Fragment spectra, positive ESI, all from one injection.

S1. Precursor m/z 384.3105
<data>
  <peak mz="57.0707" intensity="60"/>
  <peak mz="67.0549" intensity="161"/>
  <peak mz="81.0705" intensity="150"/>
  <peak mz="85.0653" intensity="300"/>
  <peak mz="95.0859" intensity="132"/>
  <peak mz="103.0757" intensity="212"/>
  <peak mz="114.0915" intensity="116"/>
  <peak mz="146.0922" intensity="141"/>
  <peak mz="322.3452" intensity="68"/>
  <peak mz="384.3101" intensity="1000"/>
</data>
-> Tentative composition C22H42NO4+. Estimated probability 0.71. It comes off at 5.3 min.
Annotated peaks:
  57.0707 C4H9+
  67.0549 C5H7+
  81.0705 C6H9+
  85.0653 C5H9O+
  95.0859 C7H11+
  103.0757 C5H11O2+
  114.0915 C6H12NO+
  384.3101 C22H42NO4+ (precursor)

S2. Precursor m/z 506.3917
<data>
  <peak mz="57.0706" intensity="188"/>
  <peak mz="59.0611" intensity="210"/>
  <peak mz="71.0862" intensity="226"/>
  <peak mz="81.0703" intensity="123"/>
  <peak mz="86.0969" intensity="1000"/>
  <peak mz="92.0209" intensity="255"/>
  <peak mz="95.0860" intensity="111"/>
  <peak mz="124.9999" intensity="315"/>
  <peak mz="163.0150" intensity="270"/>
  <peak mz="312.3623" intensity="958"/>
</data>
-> Low-mass fragments fit 95.0860 C7H11+, 86.0969 C5H12N+, 81.0703 C6H9+. Often a marker: 86.0969 (leucine or isoleucine immonium); isomers are possible. No confident formula. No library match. It comes off at 5.3 min.

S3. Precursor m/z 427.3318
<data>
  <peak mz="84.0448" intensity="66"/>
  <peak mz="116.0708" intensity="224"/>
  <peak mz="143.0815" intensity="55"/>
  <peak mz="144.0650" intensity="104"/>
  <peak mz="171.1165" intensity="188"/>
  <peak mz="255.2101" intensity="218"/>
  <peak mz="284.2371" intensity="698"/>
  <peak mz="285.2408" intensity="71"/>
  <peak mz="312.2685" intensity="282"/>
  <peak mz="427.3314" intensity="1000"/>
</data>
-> Tentative composition C27H43N2O2+. It comes off at 5.6 min.

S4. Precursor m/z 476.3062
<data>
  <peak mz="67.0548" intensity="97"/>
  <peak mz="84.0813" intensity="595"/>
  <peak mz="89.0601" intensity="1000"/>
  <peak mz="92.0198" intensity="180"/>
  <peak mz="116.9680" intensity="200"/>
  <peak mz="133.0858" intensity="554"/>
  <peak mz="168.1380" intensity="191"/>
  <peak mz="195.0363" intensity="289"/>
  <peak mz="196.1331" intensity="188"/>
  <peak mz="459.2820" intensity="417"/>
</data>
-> Tentative composition C20H46NO11+. Estimated probability 0.80. It comes off at 6.0 min.
Annotated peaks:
  67.0548 C5H7+
  89.0601 C4H9O2+
  133.0858 C6H13O3+
  168.1380 C10H18NO+
  196.1331 C11H18NO2+
  459.2820 C20H43O11+

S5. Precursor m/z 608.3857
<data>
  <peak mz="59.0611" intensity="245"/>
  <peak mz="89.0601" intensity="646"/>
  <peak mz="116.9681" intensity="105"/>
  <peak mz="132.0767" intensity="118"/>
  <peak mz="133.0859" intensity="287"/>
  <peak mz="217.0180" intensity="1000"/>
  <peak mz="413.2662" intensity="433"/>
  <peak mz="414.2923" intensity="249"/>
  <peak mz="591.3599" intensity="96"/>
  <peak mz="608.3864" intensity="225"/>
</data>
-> Composition C26H58NO14+; not identified further. It comes off at 6.0 min.

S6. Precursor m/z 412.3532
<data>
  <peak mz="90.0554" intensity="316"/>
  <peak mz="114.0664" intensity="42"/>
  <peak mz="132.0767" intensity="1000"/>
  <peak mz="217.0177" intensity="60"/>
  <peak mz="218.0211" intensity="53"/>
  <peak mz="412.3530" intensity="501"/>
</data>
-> Candidate ion formulas, none certain: C23H46N3O3+ (74% of fragment height). Top candidate: [M+H]+ of C23H45N3O3. Assuming C23H46N3O3+: fragment formulas: 132.0767 C4H10N3O2+, 114.0664 C4H8N3O+, 90.0554 C3H8NO2+. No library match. It comes off at 6.0 min.

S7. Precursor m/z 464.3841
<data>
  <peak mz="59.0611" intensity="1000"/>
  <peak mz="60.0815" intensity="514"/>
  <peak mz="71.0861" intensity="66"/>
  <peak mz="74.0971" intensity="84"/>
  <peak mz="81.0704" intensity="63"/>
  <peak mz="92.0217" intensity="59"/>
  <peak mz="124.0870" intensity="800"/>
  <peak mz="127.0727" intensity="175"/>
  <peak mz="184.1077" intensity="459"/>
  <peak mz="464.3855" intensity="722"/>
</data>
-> Low-mass fragments fit 124.0870 C6H10N3+, 81.0704 C6H9+, 74.0971 C4H12N+, 71.0861 C5H11+. No confident formula. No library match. It comes off at 6.3 min.

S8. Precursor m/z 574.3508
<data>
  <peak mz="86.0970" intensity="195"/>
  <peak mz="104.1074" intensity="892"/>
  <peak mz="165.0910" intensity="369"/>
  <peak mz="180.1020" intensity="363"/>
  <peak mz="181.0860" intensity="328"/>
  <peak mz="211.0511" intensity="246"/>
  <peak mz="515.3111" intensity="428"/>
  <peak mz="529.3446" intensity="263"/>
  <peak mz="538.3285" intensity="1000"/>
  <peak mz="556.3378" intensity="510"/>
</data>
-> Low-mass fragments fit 104.1074 C5H14NO+, 86.0970 C5H12N+. Often a marker: 104.1074 (choline), 86.0970 (leucine or isoleucine immonium); isomers are possible. No confident formula. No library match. It comes off at 6.4 min.

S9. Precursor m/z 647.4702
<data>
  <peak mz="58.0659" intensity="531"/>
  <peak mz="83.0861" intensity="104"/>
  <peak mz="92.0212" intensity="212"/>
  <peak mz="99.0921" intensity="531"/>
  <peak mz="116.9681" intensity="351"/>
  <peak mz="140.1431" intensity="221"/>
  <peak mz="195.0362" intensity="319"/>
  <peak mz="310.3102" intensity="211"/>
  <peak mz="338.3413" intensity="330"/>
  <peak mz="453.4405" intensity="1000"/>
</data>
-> Low-mass fragments fit 99.0921 C5H11N2+, 83.0861 C6H11+. No confident formula. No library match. It comes off at 6.7 min.

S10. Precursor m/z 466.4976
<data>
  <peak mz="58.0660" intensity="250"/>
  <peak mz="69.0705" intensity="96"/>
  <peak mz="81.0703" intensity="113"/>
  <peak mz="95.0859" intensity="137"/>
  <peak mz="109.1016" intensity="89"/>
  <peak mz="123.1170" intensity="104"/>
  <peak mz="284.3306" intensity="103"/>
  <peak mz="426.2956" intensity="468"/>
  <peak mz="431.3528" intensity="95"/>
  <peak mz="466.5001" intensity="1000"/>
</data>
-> Tentative composition C31H64NO+. A better scan would help confirm this. Estimated probability 0.79. It comes off at 6.8 min.
Annotated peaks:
  58.0660 C3H8N+
  69.0705 C5H9+
  81.0703 C6H9+
  95.0859 C7H11+
  109.1016 C8H13+
  123.1170 C9H15+
  466.5001 C31H64NO+ (precursor)
Possible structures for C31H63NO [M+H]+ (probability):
  2-aminohentriacont-3-en-1-ol, CCCCCCCCCCCCCCCCCCCCCCCCCCCC=CC(N)CO, p=0.06
  1-aminohentriacont-3-en-2-ol, CCCCCCCCCCCCCCCCCCCCCCCCCCCC=CC(O)CN, p=0.05
  hentriacontanamide, CCCCCCCCCCCCCCCCCCCCCCCCCCCCCCC(N)=O, p=0.04
  something else, p=0.85

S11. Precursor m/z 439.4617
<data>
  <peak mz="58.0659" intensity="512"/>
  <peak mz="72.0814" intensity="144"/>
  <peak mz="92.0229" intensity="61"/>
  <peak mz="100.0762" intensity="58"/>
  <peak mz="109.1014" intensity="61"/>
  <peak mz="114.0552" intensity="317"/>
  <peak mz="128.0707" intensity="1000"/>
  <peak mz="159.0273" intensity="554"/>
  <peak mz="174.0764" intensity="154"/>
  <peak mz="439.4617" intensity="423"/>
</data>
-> Tentative composition C28H59N2O+. Another ion of the same compound would help confirm this. Much of the strong signal is not assigned to this ion. It comes off at 8.2 min.

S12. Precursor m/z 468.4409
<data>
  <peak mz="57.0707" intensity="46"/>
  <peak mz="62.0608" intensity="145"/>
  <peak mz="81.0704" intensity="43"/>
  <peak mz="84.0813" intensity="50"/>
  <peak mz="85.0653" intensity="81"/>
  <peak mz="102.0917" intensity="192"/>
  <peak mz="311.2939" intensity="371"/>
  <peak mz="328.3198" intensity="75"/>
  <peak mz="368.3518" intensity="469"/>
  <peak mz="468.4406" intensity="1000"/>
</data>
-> Composition C29H58NO3+; not identified further. It comes off at 8.4 min.

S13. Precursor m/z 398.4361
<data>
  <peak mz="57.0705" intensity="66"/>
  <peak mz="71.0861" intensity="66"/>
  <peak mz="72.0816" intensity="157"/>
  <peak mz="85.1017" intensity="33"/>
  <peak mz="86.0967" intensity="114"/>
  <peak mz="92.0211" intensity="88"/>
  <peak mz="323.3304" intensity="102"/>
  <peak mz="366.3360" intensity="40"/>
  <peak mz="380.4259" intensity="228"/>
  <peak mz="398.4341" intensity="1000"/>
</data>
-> Losses from the precursor: H2O to 380.4259. Low-mass fragments fit 86.0967 C5H12N+, 85.1017 C6H13+, 71.0861 C5H11+, 57.0705 C4H9+. Often a marker: 86.0967 (leucine or isoleucine immonium); isomers are possible. No confident formula. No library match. It comes off at 8.5 min.

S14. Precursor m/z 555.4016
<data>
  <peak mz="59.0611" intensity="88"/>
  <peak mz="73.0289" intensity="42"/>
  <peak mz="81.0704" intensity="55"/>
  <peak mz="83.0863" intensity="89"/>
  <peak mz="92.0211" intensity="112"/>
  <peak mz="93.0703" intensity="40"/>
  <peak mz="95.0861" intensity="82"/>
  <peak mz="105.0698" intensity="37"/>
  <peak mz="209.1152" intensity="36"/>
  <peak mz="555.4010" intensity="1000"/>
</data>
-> Low-mass fragments fit 105.0698 C8H9+, 95.0861 C7H11+, 93.0703 C7H9+, 81.0704 C6H9+, 73.0289 C3H5O2+. No confident formula. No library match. It comes off at 8.9 min.

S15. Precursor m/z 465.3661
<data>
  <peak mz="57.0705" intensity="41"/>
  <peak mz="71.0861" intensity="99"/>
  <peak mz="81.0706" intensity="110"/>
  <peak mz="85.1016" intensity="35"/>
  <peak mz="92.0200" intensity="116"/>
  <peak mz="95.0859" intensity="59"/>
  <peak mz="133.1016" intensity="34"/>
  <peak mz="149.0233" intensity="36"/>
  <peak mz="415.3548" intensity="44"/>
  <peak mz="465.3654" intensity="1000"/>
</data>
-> Low-mass fragments fit 149.0233 C8H5O3+, 133.1016 C10H13+, 95.0859 C7H11+, 85.1016 C6H13+, 81.0706 C6H9+, 71.0861 C5H11+, 57.0705 C4H9+. Often a marker: 149.0233 (phthalate); isomers are possible. No confident formula. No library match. It comes off at 9.0 min.

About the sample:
Source: Homo sapiens
Instrument: Q-Exactive MS
Study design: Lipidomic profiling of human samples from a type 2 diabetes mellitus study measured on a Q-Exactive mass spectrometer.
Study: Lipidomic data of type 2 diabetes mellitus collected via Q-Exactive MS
Keywords: metabolomics
